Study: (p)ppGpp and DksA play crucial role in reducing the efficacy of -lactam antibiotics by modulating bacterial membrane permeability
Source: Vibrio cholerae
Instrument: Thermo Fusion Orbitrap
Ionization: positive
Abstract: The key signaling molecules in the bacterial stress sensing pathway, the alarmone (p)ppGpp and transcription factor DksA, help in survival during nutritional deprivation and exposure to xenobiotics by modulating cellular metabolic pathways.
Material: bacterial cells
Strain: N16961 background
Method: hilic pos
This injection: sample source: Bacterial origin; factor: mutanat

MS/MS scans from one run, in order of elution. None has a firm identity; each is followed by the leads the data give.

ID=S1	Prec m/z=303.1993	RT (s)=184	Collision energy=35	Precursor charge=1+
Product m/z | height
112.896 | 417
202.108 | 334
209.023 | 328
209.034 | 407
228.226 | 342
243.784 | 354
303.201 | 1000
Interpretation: Best ion formula, uncertain: C15H28NO5+. What was isolated is the M+1 isotope of that ion.

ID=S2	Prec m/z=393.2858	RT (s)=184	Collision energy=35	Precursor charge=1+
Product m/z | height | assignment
57.070 | 54 | C4H9+
70.065 | 37 | 
99.936 | 20 | 
112.896 | 45 | 
209.129 | 26 | 
213.196 | 21 | 
233.898 | 20 | 
293.187 | 24 | 
302.187 | 77 | 
336.048 | 24 | 
376.261 | 1000 | C21H34N3O3+ (NH3 lost)
Interpretation: Tentatively CC(C)(C)C(=O)Nc1cc(NC(=O)C(C)(C)C)cc(NC(=O)C(C)(C)C)c1 or a related isomer (C21H33N3O3, [M+NH4]+). Class: Benzene and substituted derivatives.
Chance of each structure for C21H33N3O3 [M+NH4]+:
- CC(C)(C)C(=O)Nc1cc(NC(=O)C(C)(C)C)cc(NC(=O)C(C)(C)C)c1, p=36%
- other, p=64%

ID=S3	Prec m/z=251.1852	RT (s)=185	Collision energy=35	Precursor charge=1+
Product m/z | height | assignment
57.034 | 140 | C3H5O+
59.050 | 1000 | C3H7O+
69.091 | 44 | 
117.091 | 72 | C6H13O2+
149.973 | 53 | 
149.992 | 52 | 
150.002 | 52 | 
207.228 | 50 | 
236.237 | 45 | 
238.025 | 49 | 
Interpretation: [M+H]+ of C12H26O5; best candidate, uncertain: Tetrapropylene glycol, CC(O)COC(C)COC(C)COC(C)CO.
Chance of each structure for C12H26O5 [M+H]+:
- Tetrapropylene glycol, CC(O)COC(C)COC(C)COC(C)CO, p=51%
- CC(O)COC(C)COCC(C)OCC(C)O, p=6%
- 1-[2-[2-(2-hydroxypropoxy)propoxy]propoxy]propan-2-ol, CC(O)COCC(C)OCC(C)OCC(C)O, p=5%
- CC(O)COCC(C)OC(C)COCC(C)O, p=5%
- 3-[3-[3-(3-hydroxypropoxy)propoxy]propoxy]propan-1-ol, OCCCOCCCOCCCOCCCO, p=5%
- other, p=28%

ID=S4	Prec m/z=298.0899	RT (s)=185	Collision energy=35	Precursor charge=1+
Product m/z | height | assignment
68.004 | 21 | 
136.062 | 52 | C4H10NO4+
138.055 | 22 | C7H8NO2+
149.046 | 34 | C5H9O5+
151.967 | 18 | 
166.073 | 365 | 
169.975 | 22 | 
198.044 | 23 | 
202.181 | 27 | 
208.059 | 104 | C8H11NNaO4+ (C3H6O3 lost)
226.069 | 350 | C8H13NNaO5+ (C3H4O2 lost)
298.091 | 1000 | C11H17NNaO7+ (precursor)
Interpretation: C11H17NNaO7+; most likely C11H17NO7 as [M+Na]+. No structure assigned. This scan alone may not settle the call.
Chance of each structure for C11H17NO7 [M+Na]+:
- CC(O)=NC1C2OCC(O2)C(O)C1OC(C)C(=O)O, p=43%
- CC(=O)NC1C2COC(O2)C(O)C1OC(C)C(=O)O, p=4%
- other, p=53%

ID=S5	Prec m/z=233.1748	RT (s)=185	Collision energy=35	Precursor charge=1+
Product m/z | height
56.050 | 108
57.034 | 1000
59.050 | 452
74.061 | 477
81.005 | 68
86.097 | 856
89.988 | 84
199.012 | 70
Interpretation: Formula: undetermined. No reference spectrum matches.

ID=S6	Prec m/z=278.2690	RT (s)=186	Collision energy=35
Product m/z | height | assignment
51.050 | 34 | 
57.070 | 344 | C4H9+
59.050 | 1000 | C3H7O+
71.086 | 330 | C5H11+
85.102 | 209 | C6H13+
96.045 | 56 | 
99.117 | 40 | C7H15+
103.076 | 712 | C5H11O2+
121.086 | 123 | C5H13O3+
126.055 | 64 | 
138.055 | 267 | 
139.059 | 81 | 
140.060 | 78 | 
144.067 | 39 | 
146.070 | 50 | 
149.023 | 45 | 
170.071 | 32 | 
201.047 | 45 | 
219.058 | 50 | 
Interpretation: Tentatively 1-[2-(2-methoxyethoxy)ethoxy]decane, CCCCCCCCCCOCCOCCOC or a related isomer (C15H32O3, [M+NH4]+).
Chance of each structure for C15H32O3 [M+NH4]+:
- 1-[2-(2-methoxyethoxy)ethoxy]decane, CCCCCCCCCCOCCOCCOC, p=63%
- other, p=37%

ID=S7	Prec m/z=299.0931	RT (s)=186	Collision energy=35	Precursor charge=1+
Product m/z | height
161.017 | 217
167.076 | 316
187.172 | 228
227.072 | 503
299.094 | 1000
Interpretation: Best ion formula, uncertain: C11H17NNaO7+. What was isolated is the M+1 isotope of that ion.

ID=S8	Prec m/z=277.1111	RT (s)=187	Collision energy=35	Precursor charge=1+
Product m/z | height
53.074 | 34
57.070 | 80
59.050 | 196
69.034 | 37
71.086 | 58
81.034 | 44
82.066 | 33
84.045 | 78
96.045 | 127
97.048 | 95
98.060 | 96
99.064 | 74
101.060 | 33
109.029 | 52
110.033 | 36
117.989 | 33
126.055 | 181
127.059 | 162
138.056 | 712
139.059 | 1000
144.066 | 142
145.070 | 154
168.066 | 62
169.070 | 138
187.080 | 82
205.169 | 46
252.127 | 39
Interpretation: The ion is C11H18NO7+. What was isolated is the M+1 isotope of that ion.

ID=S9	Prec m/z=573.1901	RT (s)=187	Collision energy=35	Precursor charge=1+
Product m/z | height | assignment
50.981 | 59 | 
66.088 | 56 | 
68.093 | 65 | 
74.956 | 64 | 
153.180 | 56 | 
165.047 | 54 | 
207.239 | 53 | 
226.070 | 78 | C8H13NNaO5+
298.091 | 1000 | C11H17NNaO7+
322.673 | 51 | 
352.021 | 128 | 
375.839 | 51 | 
376.889 | 60 | 
463.314 | 56 | 
Interpretation: C22H34N2NaO14+; most likely C11H17NO7 as [2M+Na]+. No structure assigned. Another ion of the same compound would help confirm this.

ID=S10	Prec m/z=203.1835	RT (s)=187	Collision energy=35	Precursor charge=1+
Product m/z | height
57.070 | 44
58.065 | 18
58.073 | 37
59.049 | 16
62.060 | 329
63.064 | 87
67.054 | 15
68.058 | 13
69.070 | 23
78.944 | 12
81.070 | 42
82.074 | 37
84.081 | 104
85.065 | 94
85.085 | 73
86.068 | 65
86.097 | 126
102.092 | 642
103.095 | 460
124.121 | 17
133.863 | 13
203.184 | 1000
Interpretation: The ion is C11H24NO2+. What was isolated is the M+1 isotope of that ion.

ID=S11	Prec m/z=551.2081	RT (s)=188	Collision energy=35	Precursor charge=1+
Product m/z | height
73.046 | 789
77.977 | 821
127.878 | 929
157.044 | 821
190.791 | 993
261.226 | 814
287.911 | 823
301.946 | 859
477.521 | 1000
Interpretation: The ion is C22H35N2O14+. This scan alone may not settle the call. Some main peaks are unassigned, so the spectrum may be mixed.

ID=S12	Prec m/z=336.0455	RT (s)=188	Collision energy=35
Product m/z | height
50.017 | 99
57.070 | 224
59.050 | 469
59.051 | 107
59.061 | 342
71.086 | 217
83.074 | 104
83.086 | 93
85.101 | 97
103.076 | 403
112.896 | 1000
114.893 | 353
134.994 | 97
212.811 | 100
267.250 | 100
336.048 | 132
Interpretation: Best ion formula, uncertain: C11H16KNNaO7+. Another ion of the same compound would help confirm this. Some main peaks are unassigned, so the spectrum may be mixed. The spectrum may be mixed.

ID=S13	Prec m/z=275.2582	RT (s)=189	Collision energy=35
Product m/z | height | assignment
57.070 | 479 | C4H9+
59.050 | 1000 | C3H7O+
69.070 | 27 | 
71.086 | 464 | C5H11+
83.086 | 18 | 
84.045 | 42 | 
84.898 | 20 | 
85.102 | 402 | C6H13+
96.045 | 72 | 
97.029 | 29 | 
97.102 | 21 | 
98.060 | 43 | 
109.029 | 33 | 
117.091 | 61 | C6H13O2+
126.055 | 63 | 
138.056 | 495 | 
144.066 | 121 | 
168.066 | 70 | 
186.076 | 31 | 
245.241 | 19 | 
Interpretation: C16H35O3+; most likely C16H34O3 as [M+H]+. No structure assigned.
Chance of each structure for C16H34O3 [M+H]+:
- 1-(1-decoxypropan-2-yloxy)propan-2-ol, CCCCCCCCCCOCC(C)OCC(C)O, p=34%
- 2-(2-decoxypropoxy)propan-1-ol, CCCCCCCCCCOC(C)COC(C)CO, p=6%
- other, p=60%

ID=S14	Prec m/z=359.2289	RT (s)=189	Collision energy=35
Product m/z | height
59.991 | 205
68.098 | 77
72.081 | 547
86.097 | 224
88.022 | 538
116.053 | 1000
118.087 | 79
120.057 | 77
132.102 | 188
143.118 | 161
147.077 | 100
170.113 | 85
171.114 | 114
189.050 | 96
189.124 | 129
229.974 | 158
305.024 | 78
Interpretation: C16H31N4O5+; most likely C16H30N4O5 as [M+H]+. No structure assigned.

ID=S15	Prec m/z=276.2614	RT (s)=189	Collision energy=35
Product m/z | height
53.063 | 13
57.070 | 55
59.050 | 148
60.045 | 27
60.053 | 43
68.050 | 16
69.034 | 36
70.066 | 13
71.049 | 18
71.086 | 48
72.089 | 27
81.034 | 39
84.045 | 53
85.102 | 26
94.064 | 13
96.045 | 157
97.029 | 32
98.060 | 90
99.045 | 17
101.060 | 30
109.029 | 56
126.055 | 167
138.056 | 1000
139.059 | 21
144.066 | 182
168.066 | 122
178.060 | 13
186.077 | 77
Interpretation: Best ion formula, uncertain: C16H35O3+. What was isolated is the M+1 isotope of that ion. The spectrum may be mixed.

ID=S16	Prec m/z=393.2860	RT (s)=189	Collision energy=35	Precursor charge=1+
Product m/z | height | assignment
55.052 | 27 | 
57.070 | 81 | C4H9+
57.072 | 23 | 
88.918 | 22 | 
112.896 | 42 | 
118.861 | 21 | 
167.166 | 24 | 
180.934 | 28 | 
209.129 | 74 | C11H17N2O2+
218.130 | 29 | 
226.113 | 24 | 
236.221 | 23 | 
275.176 | 50 | C16H23N2O2+
280.139 | 24 | 
292.202 | 51 | C16H26N3O2+
293.186 | 51 | C16H25N2O3+
302.188 | 74 | 
312.285 | 22 | 
376.261 | 1000 | C21H34N3O3+ (NH3 lost)
Interpretation: Tentatively CC(C)(C)C(=O)Nc1cc(NC(=O)C(C)(C)C)cc(NC(=O)C(C)(C)C)c1 or a related isomer (C21H33N3O3, [M+NH4]+). Class: Benzene and substituted derivatives.
Chance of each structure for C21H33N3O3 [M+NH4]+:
- CC(C)(C)C(=O)Nc1cc(NC(=O)C(C)(C)C)cc(NC(=O)C(C)(C)C)c1, p=36%
- other, p=64%

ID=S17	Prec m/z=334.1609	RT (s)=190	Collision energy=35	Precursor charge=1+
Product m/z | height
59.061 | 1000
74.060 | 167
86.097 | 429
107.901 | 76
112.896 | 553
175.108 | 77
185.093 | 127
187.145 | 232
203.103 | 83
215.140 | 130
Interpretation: Formula: undetermined. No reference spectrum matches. The spectrum may be mixed.

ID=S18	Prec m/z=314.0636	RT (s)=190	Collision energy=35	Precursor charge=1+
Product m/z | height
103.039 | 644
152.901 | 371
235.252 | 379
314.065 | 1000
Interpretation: The ion is C11H17KNO7+. Another ion of the same compound would help confirm this.

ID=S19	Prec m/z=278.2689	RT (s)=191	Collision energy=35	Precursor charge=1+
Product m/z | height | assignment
57.070 | 328 | C4H9+
59.050 | 1000 | C3H7O+
71.086 | 316 | C5H11+
85.102 | 244 | C6H13+
103.076 | 643 | C5H11O2+
107.113 | 29 | 
121.086 | 127 | C5H13O3+
149.024 | 91 | 
201.047 | 51 | 
213.144 | 30 | 
219.057 | 63 | 
Interpretation: Tentatively 1-[2-(2-methoxyethoxy)ethoxy]decane, CCCCCCCCCCOCCOCCOC or a related isomer (C15H32O3, [M+NH4]+). Class: Organooxygen compounds.
Chance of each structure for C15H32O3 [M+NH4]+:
- 1-[2-(2-methoxyethoxy)ethoxy]decane, CCCCCCCCCCOCCOCCOC, p=52%
- 2-(1-decoxypropan-2-yloxy)ethanol, CCCCCCCCCCOCC(C)OCCO, p=4%
- other, p=44%
